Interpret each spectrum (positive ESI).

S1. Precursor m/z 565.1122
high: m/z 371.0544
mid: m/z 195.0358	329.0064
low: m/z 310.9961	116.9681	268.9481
Formula candidates: C24H25N2O12S+ (94% of fragment height). RT 5.4 min.

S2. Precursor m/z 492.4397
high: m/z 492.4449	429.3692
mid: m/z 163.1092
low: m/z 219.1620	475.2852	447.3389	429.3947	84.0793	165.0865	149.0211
Best ion formula, uncertain: C31H58NO3+. A better scan would help confirm this. RT 5.5 min.

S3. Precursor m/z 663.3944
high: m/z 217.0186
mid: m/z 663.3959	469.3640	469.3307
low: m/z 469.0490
Formula candidates: C37H61O6P2+ (81% of fragment height). RT 5.5 min.

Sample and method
Source given for the study: Homo sapiens/Rattus norvegicus
Sample metadata: method: QTOF positive mode
Data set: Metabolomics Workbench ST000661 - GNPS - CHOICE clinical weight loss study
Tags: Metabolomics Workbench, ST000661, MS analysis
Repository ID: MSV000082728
